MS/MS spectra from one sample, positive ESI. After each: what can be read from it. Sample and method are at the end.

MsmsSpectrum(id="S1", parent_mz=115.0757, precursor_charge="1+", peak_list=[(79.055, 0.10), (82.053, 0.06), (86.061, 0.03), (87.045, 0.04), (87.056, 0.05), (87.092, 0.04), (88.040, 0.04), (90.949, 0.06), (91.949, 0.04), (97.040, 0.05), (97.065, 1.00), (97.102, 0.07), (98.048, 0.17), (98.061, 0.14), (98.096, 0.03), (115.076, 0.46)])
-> Small ions: 97.065 C6H9O+, 87.056 C3H7N2O+. tR 0.0 min.

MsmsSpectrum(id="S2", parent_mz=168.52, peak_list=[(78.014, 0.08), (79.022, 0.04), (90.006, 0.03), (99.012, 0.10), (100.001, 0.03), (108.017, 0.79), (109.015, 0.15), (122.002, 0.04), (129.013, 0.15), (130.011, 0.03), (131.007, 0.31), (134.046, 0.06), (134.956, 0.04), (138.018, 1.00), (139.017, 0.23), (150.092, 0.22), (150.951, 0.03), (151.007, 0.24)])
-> Not annotated. tR 0.7 min.

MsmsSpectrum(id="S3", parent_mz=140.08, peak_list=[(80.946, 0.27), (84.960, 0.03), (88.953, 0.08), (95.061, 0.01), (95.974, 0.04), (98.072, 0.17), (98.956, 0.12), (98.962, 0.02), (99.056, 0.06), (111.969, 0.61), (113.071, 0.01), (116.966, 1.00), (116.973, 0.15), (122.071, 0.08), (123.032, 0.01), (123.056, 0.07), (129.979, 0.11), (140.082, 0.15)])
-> Small ions: 122.071 C6H8N3+. tR 0.1 min.

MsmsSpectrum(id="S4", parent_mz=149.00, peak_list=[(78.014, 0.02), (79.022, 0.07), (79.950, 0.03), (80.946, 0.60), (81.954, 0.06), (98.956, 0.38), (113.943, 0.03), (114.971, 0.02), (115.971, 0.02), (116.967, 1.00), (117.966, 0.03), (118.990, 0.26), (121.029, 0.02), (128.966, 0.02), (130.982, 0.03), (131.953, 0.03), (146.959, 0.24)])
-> Reads as inorganic or metal-containing ion. Confidence 0.65. tR 0.6 min.

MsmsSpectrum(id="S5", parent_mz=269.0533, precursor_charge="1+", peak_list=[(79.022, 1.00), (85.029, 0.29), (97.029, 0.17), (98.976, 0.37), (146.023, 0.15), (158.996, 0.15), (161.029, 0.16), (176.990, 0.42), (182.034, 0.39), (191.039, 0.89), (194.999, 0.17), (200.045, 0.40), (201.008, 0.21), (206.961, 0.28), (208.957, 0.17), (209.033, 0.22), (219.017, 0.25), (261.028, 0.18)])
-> Reads as metal adduct ion. Confidence 0.53. tR 0.5 min.

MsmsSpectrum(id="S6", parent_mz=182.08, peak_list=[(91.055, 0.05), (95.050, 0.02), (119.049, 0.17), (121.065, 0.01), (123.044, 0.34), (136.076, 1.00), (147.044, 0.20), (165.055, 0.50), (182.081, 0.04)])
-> Small ions: 136.076 C8H10NO+, 123.044 C7H7O2+, 91.055 C7H7+. tR 0.7 min.

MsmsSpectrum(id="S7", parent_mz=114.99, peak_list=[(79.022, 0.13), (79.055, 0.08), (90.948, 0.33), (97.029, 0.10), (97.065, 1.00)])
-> No annotation. tR 0.8 min.

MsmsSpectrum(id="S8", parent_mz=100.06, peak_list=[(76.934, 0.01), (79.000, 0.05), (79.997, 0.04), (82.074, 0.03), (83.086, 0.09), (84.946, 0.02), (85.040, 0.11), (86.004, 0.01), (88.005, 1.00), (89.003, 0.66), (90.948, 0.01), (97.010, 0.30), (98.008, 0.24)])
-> Unknown. tR 0.1 min.

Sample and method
Instrument: Q Exactive
This injection: method: Q Exactive; run type: standard; material: mixture of 137 standard compounds; dose: 1 uM
Study: 137 Standarts QE No Background
Keywords: Calibration Curve, 137 Standards
